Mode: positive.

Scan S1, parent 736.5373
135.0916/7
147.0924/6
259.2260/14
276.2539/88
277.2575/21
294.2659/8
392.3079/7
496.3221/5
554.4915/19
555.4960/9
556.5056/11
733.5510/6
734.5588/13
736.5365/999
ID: Tentatively the lipid HexCer 34:2;O3 (C40H75NO9, [M+Na]+). Another ion of the same compound would help confirm this. Confidence 0.70. Elutes at 413 s.
Fragment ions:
- 259.2260 C15H31O3+
- 276.2539 C15H34NO3+
- 496.3221 C25H47NNaO7+
- 556.5056 C35H67NNaO2+
- 736.5365 C40H75NNaO9+ precursor

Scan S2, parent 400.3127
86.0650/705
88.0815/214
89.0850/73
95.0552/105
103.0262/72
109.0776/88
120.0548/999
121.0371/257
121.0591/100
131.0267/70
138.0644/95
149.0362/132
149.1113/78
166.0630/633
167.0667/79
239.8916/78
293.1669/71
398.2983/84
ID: Small ions: 120.0548 C6H6N3+. Elutes at 353 s.

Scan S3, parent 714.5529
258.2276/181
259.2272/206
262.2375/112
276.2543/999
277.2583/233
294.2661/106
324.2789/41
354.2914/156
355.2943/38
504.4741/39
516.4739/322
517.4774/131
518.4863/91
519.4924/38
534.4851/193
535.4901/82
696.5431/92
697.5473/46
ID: Likely the lipid HexCer 34:2;O3 (C40H75NO9, [M+H]+). Confidence 0.75. Elutes at 412 s.
Fragment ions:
- 259.2272 C15H31O3+
- 262.2375 C14H32NO3+
- 276.2543 C15H34NO3+
- 354.2914 C25H38O+•
- 534.4851 C34H64NO3+
- 696.5431 C40H74NO8+ loss of H2O

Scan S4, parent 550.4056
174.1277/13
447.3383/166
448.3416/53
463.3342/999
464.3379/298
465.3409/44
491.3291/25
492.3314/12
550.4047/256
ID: Ranked ion formulas (unconfirmed): C32H57NO4P+ (69% of fragment height). Elutes at 349 s.

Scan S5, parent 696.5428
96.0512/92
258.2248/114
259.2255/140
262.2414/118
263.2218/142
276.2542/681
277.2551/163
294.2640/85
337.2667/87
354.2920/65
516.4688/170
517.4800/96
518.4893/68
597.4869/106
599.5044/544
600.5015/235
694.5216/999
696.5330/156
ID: Tentative composition C40H74NO8+. Another ion of the same compound would help confirm this. Confidence 0.73. Elutes at 416 s.
Fragment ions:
- 259.2255 C15H31O3+
- 263.2218 C14H31O4+
- 276.2542 C15H34NO3+
- 516.4688 C38H60+•
- 517.4800 C31H65O5+
- 597.4869 C39H65O4+ loss of CH9NO4
- 599.5044 C39H67O4+ loss of CH7NO4
- 600.5015 C38H66NO4+ loss of C2H8O4
- 696.5330 C40H74NO8+ precursor

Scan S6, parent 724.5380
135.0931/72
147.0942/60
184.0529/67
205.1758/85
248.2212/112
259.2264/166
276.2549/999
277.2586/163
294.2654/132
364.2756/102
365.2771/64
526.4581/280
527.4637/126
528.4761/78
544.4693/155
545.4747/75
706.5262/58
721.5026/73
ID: Tentative composition C41H74NO9+. Elutes at 394 s.

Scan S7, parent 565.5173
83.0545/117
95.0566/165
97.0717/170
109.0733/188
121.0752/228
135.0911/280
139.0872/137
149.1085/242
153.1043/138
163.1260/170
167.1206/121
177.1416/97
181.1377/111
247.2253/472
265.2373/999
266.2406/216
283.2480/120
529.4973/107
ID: Small ions: 139.0872 C7H11N2O+, 135.0911 C8H11N2+, 121.0752 C7H9N2+. Elutes at 378 s.

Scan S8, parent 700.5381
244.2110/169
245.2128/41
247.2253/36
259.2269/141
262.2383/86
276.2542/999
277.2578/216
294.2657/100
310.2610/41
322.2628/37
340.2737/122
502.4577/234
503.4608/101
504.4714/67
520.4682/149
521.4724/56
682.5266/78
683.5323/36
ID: Tentatively the lipid HexCer 33:2;O3 (C39H73NO9, [M+H]+). Confidence 0.68. Elutes at 402 s.
Fragment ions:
- 259.2269 C15H31O3+
- 262.2383 C14H32NO3+
- 276.2542 C15H34NO3+
- 682.5266 C39H72NO8+ loss of H2O

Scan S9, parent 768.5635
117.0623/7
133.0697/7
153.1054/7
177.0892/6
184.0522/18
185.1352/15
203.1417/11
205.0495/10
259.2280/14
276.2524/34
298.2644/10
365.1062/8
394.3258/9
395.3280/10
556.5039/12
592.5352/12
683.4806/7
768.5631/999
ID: Tentative composition C43H78NO10+. This scan alone may not settle the call. Elutes at 388 s.

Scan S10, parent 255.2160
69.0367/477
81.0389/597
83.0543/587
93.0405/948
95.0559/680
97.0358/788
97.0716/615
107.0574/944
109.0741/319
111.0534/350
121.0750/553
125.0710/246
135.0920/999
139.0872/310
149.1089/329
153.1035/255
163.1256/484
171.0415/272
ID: Small ions: 125.0710 C6H9N2O+. Elutes at 353 s.

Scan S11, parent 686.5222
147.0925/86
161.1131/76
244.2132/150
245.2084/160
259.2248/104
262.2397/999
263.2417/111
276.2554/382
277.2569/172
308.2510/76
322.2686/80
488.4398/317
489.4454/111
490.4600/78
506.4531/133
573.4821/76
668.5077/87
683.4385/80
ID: Composition C38H72NO9+; not identified further. This scan alone may not settle the call. Elutes at 391 s.

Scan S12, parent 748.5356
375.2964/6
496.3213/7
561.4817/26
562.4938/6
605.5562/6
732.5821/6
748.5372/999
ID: Tentative composition C41H75NNaO9+. Another ion of the same compound would help confirm this. Elutes at 406 s.

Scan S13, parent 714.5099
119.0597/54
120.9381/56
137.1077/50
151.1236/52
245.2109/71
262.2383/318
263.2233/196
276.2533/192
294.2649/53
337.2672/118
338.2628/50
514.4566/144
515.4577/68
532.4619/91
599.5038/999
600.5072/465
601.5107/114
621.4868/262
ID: Tentative composition C39H73NO8P+. Confidence 0.78. Elutes at 395 s.
Fragment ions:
- 245.2109 C14H29O3+
- 262.2383 C14H32NO3+
- 263.2233 C17H29NO+•
- 276.2533 C15H34NO3+
- 621.4868 C34H70O7P+ loss of C5H3NO

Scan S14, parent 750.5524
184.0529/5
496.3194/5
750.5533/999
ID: Tentative composition C41H77NNaO9+. This scan alone may not settle the call. Elutes at 423 s.

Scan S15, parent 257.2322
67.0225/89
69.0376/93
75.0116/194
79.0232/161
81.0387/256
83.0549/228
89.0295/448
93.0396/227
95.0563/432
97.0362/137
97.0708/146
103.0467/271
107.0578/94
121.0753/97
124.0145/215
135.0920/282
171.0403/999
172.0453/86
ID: Not annotated. Elutes at 374 s.

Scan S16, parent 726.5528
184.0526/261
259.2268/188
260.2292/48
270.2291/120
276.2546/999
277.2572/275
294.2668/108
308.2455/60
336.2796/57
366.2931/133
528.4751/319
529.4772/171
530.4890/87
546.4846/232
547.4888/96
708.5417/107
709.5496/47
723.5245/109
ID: Likely the lipid HexCer 35:3;O3 (C41H75NO9, [M+H]+). This scan alone may not settle the call. Confidence 0.77. Elutes at 406 s.
Fragment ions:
- 184.0526 C12H8O2+•
- 259.2268 C15H31O3+
- 276.2546 C15H34NO3+
- 366.2931 C26H38O+•
- 529.4772 C39H61+
- 708.5417 C41H74NO8+ loss of H2O

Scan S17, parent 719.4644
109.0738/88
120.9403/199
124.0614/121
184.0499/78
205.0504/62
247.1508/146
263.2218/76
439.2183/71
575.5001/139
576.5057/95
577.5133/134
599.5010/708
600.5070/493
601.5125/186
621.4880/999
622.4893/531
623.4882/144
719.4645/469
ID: Tentative composition C39H69NaO8P+. Confidence 0.51. Elutes at 406 s.
Fragment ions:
- 205.0504 C11H9O4+
- 263.2218 C14H31O4+
- 599.5010 C37H68NaO4+
- 621.4880 C39H66NaO4+ loss of H3PO4
- 719.4645 C39H69NaO8P+ precursor

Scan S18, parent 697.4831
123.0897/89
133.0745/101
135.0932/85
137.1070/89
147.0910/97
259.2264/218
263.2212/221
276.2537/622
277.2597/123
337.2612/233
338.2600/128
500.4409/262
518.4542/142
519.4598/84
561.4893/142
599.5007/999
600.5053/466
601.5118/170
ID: Likely the lipid PA 36:4 (C39H69O8P, [M+H]+). Confidence 0.75. Elutes at 392 s.
Fragment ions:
- 259.2264 C15H31O3+
- 263.2212 C14H31O4+
- 338.2600 C24H34O+•
- 561.4893 C36H65O4+
- 599.5007 C39H67O4+ loss of H3PO4

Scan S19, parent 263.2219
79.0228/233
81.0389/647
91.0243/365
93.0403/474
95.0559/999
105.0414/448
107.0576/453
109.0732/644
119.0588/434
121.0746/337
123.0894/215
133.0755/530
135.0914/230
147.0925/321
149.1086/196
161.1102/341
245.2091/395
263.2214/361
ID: Tentative composition C14H31O4+. Possibly formed in the source. Much of the strong signal is not assigned to this ion. Elutes at 361 s.

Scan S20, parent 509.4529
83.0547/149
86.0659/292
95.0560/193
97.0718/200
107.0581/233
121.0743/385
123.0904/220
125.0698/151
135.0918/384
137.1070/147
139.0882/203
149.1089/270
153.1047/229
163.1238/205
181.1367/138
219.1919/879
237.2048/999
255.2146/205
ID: Small ions: 137.1070 C8H13N2+, 135.0918 C8H11N2+. Elutes at 356 s.

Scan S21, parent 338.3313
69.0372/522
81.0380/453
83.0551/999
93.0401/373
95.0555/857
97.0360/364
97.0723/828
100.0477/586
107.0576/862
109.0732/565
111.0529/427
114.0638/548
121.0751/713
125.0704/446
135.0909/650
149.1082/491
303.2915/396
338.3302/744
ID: Small ions: 135.0909 C8H11N2+. Elutes at 409 s.

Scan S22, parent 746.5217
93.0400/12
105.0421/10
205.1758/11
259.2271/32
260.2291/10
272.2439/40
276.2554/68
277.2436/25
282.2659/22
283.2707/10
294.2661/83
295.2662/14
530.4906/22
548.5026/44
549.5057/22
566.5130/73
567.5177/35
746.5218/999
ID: Tentative composition C41H73NNaO9+. Another ion of the same compound would help confirm this. Elutes at 393 s.

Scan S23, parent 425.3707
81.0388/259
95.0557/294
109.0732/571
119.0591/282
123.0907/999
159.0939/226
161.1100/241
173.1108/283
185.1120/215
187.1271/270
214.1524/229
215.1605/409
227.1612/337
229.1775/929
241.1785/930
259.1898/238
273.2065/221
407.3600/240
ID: Neutral losses: H2O to 407.3600. Elutes at 378 s.

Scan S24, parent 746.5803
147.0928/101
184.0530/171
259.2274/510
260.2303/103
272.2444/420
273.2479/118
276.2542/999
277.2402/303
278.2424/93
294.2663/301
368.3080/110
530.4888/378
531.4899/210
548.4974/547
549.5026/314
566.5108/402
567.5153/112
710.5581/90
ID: Tentative composition C41H80NO10+. Confidence 0.51. Elutes at 387 s.
Fragment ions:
- 259.2274 C15H31O3+
- 276.2542 C15H34NO3+
- 277.2402 C18H31NO+•
- 368.3080 C26H40O+•
- 548.4974 C39H64O+•
- 549.5026 C39H65O+
- 710.5581 C41H76NO8+ loss of 2 H2O

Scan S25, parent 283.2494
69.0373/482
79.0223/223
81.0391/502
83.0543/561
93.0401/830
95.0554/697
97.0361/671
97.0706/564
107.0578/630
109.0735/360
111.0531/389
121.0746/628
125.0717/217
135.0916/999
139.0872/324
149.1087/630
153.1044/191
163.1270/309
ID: Small ions: 139.0872 C7H11N2O+, 125.0717 C6H9N2O+. Elutes at 378 s.

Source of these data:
Source given for the study: Several mushrooms species
Instrument: impact HD
Extract: methanol
Setting: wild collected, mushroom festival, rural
Material: mushroom fruiting body tissue
Study: Mount Pisgah Mushrooms 2019 Samples
